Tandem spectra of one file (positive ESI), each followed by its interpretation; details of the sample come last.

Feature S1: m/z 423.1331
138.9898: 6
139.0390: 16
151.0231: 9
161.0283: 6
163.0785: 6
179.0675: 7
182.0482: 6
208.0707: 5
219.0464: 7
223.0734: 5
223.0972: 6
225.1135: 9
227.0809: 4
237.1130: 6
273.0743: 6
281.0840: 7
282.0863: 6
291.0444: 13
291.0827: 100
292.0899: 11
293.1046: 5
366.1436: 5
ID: Tentative formulas, best first: C18H23N4O6S+ (score 0.09, explains 96%). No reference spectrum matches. Observed at 1.9 min.

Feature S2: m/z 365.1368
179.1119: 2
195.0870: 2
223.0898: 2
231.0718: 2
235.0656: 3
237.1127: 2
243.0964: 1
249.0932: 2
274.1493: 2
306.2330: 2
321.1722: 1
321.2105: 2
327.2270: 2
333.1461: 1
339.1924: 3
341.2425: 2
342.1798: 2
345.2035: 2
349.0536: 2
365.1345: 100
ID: The ion is C20H22NaO5+. This ion alone may not settle the call. Observed at 1.9 min.

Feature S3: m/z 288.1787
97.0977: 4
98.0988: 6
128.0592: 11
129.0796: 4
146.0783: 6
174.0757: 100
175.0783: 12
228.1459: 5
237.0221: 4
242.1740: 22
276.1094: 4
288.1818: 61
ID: Ion C14H26NO5+, likely [M+H]+ of C14H25NO5; structure open. Likely class: Carboxylic acids and derivatives. This scan alone may not settle the call. Observed at 2.5 min.
Fragment ions: m/z 174.0757 C7H12NO4+ | m/z 242.1740 C13H24NO3+ | m/z 288.1818 precursor

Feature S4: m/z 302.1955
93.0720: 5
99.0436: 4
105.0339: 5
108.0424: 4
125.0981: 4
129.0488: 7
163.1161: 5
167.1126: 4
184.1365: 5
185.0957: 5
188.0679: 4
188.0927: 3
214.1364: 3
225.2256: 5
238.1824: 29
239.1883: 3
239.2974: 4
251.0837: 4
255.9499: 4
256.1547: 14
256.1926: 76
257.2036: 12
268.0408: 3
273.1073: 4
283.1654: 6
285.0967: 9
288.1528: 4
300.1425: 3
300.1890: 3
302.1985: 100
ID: Best ion formula, uncertain: C15H28NO5+. Observed at 2.7 min.
Fragment ions: m/z 99.0436 C5H7O2+ | m/z 105.0339 C7H5O+ | m/z 185.0957 C13H13O+ | m/z 188.0927 C8H14NO4+ | m/z 238.1824 C14H24NO2+ | m/z 256.1547 C13H22NO4+ | m/z 256.1926 C14H26NO3+ | m/z 302.1985 precursor

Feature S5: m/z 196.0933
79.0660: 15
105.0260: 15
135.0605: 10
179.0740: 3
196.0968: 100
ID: Best ion formula, uncertain: C8H15NNaO3+. This ion alone may not settle the call. Observed at 2.7 min.

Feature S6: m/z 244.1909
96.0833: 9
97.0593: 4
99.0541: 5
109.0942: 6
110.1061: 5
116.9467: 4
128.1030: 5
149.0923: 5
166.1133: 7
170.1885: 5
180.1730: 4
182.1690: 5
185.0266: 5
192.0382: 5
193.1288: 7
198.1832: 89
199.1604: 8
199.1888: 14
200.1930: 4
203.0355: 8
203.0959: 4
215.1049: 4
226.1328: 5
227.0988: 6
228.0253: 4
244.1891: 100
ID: Ion C13H26NO3+, likely [M+H]+ of C13H25NO3; structure open. Observed at 3.0 min.
Fragment ions: m/z 170.1885 C11H24N+ | m/z 180.1730 C12H22N+ | m/z 198.1832 C12H24NO+ | m/z 244.1891 precursor

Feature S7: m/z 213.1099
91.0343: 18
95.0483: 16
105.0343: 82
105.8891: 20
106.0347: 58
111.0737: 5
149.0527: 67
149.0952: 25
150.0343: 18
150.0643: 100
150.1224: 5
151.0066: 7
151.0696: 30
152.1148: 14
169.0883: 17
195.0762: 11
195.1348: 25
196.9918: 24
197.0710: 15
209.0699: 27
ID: Neutral losses: CH2O2 + H2O to 149.0952. Fragments with one fitting formula: 150.1224 C5H16N3O2+. Formula: undetermined. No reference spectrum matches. Observed at 3.2 min.

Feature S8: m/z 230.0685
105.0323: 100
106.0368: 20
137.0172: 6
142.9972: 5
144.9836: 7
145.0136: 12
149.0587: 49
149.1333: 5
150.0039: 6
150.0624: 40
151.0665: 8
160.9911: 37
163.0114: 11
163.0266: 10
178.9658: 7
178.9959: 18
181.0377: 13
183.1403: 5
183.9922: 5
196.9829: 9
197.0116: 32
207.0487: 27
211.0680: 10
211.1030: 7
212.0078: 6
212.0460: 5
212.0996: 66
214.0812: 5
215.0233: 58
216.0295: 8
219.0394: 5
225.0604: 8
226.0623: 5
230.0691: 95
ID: Formula: undetermined. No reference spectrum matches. Observed at 3.3 min.

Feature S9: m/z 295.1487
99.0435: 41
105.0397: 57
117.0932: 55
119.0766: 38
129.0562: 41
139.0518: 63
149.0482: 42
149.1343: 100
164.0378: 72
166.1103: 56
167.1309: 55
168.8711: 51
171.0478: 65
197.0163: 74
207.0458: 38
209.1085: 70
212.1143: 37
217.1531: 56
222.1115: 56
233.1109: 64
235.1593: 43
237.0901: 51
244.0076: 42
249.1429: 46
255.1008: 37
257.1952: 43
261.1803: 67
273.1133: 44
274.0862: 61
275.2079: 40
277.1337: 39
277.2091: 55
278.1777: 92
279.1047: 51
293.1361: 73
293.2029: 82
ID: Neutral losses: CH2O2 to 249.1429. Fragments with one fitting formula: 149.1343 C11H17+. Formula: undetermined. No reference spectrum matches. Observed at 3.4 min.

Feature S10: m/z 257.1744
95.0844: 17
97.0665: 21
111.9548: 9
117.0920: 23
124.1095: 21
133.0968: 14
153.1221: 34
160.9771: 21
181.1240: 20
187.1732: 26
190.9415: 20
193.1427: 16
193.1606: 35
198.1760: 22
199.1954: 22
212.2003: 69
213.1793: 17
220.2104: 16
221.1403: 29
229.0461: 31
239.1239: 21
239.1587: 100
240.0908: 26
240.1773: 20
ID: Neutral losses: CH2O2 + H2O to 193.1606. Fragments with one fitting formula: 97.0665 C6H9O+. Formula: undetermined. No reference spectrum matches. Observed at 3.6 min.

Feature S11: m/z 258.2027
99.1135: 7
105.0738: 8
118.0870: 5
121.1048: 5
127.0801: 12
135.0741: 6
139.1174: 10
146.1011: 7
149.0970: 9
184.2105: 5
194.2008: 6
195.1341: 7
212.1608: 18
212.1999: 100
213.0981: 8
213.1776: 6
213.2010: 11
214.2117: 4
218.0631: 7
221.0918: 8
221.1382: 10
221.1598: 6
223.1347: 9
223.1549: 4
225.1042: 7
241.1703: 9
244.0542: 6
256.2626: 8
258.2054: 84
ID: Best ion formula, uncertain: C14H28NO3+. This scan alone may not settle the call. Observed at 3.6 min.
Fragment ions: m/z 118.0870 C5H12NO2+ | m/z 212.1999 C13H26NO+ | m/z 258.2054 precursor

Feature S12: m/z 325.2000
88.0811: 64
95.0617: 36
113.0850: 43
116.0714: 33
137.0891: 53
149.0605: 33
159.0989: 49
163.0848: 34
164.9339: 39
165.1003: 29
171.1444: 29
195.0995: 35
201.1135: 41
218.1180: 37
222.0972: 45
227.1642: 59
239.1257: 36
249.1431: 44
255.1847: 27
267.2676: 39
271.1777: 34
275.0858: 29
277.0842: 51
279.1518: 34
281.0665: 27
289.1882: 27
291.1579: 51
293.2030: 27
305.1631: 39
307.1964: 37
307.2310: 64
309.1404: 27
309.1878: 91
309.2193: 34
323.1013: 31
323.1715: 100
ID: Fragments with one fitting formula: 116.0714 C5H10NO2+, 95.0617 C5H7N2+. Formula: undetermined. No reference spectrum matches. Observed at 3.7 min.

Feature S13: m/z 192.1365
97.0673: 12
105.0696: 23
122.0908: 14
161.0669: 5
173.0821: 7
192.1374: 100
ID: The ion is C12H18NO+. This scan alone may not settle the call. Observed at 3.8 min.

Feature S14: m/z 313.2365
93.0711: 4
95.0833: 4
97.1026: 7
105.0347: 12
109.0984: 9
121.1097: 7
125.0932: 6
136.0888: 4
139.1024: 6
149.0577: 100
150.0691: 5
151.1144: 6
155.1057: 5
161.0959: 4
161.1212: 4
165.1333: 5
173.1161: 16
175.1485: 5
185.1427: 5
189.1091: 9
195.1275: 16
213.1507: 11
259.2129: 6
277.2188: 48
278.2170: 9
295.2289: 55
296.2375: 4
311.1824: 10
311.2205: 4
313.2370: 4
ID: Best ion formula, uncertain: C18H33O4+. Observed at 4.2 min.
Fragment ions: m/z 93.0711 C7H9+ | m/z 97.1026 C7H13+ | m/z 105.0347 C7H5O+ | m/z 149.0577 C9H9O2+ | m/z 155.1057 C9H15O2+ | m/z 161.0959 C11H13O+ | m/z 173.1161 C9H17O3+ | m/z 213.1507 C12H21O3+ | m/z 277.2188 C18H29O2+ | m/z 295.2289 C18H31O3+ | m/z 313.2370 precursor

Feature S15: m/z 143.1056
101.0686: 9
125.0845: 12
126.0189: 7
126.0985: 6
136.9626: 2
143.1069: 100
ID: Best ion formula, uncertain: C8H15O2+. This scan alone may not settle the call. Observed at 4.4 min.

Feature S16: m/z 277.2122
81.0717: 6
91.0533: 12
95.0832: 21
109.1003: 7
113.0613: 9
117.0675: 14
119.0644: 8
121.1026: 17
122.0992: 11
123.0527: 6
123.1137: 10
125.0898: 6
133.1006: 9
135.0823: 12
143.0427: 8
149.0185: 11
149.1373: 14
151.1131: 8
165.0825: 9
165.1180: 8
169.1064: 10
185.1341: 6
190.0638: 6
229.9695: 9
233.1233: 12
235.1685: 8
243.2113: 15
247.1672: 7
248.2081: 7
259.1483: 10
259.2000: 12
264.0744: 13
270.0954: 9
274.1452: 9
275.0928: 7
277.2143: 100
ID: Best ion formula, uncertain: C18H29O2+. This scan alone may not settle the call. Observed at 4.5 min.

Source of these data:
Source given for the study: environmental samples
Mass spectrometer: maXis
Study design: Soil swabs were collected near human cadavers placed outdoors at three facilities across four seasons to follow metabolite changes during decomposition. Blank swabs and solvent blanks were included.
Sample: setting: semi-arid steppe facility; treatment: cadaver decomposition; method: reverse phase C18, positive ESI, maXis II; material: soil swab near human cadaver
Title: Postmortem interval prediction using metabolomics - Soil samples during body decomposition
